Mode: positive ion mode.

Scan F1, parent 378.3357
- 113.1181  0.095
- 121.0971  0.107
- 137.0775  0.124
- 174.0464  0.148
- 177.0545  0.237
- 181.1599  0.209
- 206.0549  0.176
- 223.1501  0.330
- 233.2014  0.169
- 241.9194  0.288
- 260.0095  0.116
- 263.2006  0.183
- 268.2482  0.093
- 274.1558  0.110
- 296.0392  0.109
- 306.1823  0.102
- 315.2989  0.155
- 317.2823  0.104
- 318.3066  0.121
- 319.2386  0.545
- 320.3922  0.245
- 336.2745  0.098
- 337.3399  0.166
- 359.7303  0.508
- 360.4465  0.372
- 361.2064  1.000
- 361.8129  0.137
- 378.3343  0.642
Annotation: Ion formula probably C22H45NNaO2+. This ion alone may not settle the call. Much of the strong signal is not assigned to this ion. Eluted at 27.0 min.

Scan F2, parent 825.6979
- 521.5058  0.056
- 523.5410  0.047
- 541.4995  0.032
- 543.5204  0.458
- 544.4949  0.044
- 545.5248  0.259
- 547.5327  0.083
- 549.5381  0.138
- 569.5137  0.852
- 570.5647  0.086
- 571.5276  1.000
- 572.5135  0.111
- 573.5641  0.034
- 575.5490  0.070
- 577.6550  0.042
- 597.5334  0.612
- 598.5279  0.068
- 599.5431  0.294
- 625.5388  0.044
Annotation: Ion formula C51H94NaO6+; adduct and structure open. A better scan would help confirm this. Eluted at 27.5 min.

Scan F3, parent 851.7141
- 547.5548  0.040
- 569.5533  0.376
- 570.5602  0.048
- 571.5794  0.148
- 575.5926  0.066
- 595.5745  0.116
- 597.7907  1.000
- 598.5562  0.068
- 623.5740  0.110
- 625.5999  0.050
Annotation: Ion formula C53H96NaO6+; adduct and structure open. A better scan would help confirm this. Eluted at 27.4 min.

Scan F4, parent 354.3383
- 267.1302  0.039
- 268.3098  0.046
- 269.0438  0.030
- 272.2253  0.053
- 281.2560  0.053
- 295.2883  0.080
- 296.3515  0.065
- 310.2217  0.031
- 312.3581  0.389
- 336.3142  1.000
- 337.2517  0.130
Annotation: Ion formula probably C22H44NO2+. Much of the strong signal is not assigned to this ion. Eluted at 26.9 min.

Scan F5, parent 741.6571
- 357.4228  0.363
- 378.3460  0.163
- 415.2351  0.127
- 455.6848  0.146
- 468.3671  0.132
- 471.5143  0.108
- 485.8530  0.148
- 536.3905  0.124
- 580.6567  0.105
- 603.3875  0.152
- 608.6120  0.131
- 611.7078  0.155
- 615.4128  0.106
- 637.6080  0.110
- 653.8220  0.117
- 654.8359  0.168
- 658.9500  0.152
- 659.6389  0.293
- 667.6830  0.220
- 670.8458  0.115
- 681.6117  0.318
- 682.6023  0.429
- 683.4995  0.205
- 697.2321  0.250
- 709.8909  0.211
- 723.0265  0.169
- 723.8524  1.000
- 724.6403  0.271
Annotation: Ion formula probably C44H89N2O4S+. This ion alone may not settle the call. Eluted at 27.2 min.

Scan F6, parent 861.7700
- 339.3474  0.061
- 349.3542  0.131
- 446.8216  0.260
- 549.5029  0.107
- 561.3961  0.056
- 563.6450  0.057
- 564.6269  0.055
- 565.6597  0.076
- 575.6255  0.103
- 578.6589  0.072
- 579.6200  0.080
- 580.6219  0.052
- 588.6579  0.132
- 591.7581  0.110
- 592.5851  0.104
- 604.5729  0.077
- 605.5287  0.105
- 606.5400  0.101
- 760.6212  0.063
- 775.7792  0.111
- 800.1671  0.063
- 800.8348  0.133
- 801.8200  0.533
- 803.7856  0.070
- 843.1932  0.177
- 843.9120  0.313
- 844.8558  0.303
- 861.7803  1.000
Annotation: Ion formula C53H101N2O6+; adduct and structure open. This ion alone may not settle the call. Eluted at 27.4 min.

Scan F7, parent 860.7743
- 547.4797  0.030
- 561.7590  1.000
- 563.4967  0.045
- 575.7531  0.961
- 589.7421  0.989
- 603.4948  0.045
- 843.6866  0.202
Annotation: Ion formula probably C54H102NO6+. Eluted at 27.6 min.

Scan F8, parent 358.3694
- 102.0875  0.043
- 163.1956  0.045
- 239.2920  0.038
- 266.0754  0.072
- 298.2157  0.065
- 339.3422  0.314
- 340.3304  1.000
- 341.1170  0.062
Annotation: Ion formula probably C22H48NO2+. Eluted at 27.2 min.

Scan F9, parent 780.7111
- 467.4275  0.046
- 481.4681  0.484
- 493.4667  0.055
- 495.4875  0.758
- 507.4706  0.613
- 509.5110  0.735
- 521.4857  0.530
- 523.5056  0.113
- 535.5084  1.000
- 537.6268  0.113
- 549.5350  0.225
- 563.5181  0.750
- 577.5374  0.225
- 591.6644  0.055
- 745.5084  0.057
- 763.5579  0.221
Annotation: Ion formula probably C48H94NO6+. Eluted at 27.0 min.

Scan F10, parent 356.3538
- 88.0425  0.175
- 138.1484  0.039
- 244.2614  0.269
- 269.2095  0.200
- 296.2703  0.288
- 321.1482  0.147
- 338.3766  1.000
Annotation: Ion formula probably C22H46NO2+. Much of the strong signal is not assigned to this ion. Eluted at 27.0 min.

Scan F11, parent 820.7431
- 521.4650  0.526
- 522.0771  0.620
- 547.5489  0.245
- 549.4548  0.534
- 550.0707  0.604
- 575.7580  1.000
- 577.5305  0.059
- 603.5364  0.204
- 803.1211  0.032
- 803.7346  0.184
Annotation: Ion formula C51H98NO6+; adduct and structure open. Much of the strong signal is not assigned to this ion. Eluted at 27.3 min.

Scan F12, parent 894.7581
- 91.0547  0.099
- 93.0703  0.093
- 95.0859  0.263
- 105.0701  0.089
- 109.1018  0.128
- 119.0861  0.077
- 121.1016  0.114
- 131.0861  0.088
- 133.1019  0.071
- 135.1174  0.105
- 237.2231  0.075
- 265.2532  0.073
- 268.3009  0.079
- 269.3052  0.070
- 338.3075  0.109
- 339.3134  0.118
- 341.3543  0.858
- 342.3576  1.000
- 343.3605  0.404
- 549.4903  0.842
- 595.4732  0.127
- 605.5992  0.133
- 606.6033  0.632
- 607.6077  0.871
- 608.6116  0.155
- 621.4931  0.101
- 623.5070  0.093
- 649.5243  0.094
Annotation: Ion formula C57H100NO6+; adduct and structure open. Eluted at 27.0 min.

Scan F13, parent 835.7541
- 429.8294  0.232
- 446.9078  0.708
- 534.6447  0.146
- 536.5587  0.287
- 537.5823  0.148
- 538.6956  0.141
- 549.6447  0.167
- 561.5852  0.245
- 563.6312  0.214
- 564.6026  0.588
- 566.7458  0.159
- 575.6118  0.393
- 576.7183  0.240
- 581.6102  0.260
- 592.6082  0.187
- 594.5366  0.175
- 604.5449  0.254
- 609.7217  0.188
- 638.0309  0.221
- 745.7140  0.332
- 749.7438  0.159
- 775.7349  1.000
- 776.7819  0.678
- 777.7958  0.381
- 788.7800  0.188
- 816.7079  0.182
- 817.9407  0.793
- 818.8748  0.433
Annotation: Ion formula probably C51H99N2O6+. This ion alone may not settle the call. Eluted at 27.3 min.

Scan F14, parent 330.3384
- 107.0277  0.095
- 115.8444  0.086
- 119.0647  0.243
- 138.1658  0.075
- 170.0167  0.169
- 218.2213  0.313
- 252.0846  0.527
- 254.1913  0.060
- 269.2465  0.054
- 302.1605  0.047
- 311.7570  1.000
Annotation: C20H44NO2+; most likely C20H40O2 as [M+NH4]+. No structure assigned. Much of the strong signal is not assigned to this ion. Eluted at 27.1 min.

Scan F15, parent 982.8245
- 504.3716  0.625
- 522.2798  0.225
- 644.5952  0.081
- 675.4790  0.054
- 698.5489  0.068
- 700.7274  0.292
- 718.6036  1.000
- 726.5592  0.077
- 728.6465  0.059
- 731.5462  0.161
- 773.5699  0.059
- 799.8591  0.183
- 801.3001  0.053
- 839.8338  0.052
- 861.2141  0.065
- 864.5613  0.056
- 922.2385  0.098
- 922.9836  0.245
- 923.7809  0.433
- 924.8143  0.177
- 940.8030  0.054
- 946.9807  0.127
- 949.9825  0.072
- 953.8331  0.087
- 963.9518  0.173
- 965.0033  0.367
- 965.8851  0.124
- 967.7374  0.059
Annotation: Ion formula probably C58H113NO8P+. This ion alone may not settle the call. Eluted at 27.2 min.

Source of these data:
Species: Homo sapiens
Mass spectrometer: LTQ Orbitrap Velos
Strain: HEK293T
Time: 48 h
Treatment: viral protein NSP6 plasmid
Material: cells
Study: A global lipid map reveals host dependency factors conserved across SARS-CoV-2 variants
